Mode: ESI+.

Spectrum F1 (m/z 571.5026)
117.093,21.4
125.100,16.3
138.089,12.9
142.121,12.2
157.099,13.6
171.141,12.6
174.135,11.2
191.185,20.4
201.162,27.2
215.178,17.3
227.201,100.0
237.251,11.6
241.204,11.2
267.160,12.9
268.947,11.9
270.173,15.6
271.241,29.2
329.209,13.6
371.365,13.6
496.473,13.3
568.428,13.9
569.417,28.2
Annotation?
Candidate ion formulas, none certain: C33H67N2O5+ (score 0.12, explains 41%). Retention 558 s.

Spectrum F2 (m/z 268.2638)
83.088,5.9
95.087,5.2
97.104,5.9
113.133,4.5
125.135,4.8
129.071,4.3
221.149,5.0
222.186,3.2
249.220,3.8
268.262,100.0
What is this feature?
Ion formula probably C17H34NO+. This scan alone may not settle the call. Retention 480 s.

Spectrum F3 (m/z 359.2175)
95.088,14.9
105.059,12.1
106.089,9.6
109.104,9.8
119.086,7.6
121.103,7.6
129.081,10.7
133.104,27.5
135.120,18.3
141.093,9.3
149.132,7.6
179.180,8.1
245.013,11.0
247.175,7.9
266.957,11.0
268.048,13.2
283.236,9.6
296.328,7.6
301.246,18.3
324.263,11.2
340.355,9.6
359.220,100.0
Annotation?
Fragments with one fitting formula: 149.132 C11H17+, 119.086 C9H11+. Retention 428 s.

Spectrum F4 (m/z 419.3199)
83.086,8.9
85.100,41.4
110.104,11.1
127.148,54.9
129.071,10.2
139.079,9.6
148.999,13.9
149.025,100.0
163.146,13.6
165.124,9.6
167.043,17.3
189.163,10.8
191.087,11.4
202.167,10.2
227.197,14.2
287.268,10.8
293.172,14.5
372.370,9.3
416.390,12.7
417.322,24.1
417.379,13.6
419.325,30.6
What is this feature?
Fragments with one fitting formula: 127.148 C9H19+, 85.100 C6H13+, 83.086 C6H11+. Retention 530 s.

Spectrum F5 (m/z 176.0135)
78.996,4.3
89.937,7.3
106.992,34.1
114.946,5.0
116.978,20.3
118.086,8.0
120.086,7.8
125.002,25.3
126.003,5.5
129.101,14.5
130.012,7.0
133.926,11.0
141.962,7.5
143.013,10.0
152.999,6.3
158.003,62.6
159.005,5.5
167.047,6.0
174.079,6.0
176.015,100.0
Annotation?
Losses from the precursor: H2O to 158.003. Retention 32 s.

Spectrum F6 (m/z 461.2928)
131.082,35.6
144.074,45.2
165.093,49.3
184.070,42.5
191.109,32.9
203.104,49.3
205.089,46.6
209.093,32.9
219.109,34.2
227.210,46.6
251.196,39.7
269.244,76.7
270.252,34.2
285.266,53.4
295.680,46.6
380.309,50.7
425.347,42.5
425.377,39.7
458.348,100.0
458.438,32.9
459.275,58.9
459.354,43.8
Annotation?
Unknown. Retention 438 s.

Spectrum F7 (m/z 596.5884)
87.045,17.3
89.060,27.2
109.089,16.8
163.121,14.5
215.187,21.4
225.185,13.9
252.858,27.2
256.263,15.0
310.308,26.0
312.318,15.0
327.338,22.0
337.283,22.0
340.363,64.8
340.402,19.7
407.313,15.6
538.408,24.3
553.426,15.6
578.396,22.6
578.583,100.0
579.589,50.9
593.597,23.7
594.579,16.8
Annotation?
Fragments with one fitting formula: 89.060 C4H9O2+, 87.045 C4H7O2+. Possible markers: 89.060 (polyethylene glycol unit). Retention 606 s.

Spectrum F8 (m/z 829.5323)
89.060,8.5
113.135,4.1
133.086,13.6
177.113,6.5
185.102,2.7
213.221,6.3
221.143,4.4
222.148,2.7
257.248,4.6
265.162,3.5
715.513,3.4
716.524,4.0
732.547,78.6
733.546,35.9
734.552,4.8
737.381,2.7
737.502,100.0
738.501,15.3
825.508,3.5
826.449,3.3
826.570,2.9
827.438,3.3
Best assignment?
Fragments with one fitting formula: 89.060 C4H9O2+. Retention 361 s.

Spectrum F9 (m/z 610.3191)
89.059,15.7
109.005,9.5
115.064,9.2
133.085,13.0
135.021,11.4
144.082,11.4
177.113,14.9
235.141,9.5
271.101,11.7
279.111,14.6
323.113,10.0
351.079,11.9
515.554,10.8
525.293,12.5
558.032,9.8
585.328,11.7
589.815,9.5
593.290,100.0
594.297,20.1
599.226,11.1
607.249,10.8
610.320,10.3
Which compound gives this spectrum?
Losses from the precursor: NH3 to 593.290. Fragments with one fitting formula: 89.059 C4H9O2+. Possible markers: 89.059 (polyethylene glycol unit). Retention 161 s.

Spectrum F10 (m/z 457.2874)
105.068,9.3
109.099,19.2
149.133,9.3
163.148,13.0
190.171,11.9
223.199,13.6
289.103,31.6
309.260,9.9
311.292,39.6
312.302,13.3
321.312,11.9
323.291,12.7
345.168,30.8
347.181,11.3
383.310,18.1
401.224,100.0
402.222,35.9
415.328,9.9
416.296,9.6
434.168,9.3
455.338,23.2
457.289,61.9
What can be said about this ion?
Losses from the precursor: C4H8 to 401.224. Fragments with one fitting formula: 163.148 C12H19+, 149.133 C11H17+. Retention 479 s.

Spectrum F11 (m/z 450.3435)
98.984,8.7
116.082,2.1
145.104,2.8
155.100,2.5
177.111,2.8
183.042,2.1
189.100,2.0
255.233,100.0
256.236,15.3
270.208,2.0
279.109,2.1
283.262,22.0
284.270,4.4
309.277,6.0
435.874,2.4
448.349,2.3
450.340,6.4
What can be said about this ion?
Not annotated. Retention 451 s.

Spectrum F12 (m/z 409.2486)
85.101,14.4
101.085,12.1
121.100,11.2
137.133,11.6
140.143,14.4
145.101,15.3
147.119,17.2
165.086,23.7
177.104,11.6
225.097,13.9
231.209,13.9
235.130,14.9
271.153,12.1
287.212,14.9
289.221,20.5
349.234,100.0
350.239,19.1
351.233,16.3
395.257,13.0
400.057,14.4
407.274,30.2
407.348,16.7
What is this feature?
Fragments with one fitting formula: 145.101 C11H13+, 140.143 C9H18N+, 137.133 C10H17+, 85.101 C6H13+. Retention 404 s.

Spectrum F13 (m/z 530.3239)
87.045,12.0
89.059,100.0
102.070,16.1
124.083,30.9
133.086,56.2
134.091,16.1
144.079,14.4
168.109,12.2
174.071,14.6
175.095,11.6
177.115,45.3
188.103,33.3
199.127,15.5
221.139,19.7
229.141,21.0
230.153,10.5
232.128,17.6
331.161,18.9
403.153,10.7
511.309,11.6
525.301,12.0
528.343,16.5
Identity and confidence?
Fragments with one fitting formula: 89.059 C4H9O2+, 87.045 C4H7O2+. Possible markers: 89.059 (polyethylene glycol unit). Retention 243 s.

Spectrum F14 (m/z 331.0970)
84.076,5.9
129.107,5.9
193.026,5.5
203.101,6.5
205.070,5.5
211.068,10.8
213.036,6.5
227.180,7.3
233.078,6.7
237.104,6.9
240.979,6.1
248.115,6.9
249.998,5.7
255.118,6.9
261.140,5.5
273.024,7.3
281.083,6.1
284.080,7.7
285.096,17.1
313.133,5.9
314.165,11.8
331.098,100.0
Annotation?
Unassigned. Retention 121 s.

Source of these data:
Sample origin: Homo sapiens
Acquired on: maXis
Study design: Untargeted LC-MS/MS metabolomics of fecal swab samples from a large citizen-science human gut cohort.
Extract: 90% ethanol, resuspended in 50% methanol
Material: feces
Data set: AmericanGut3K dataset
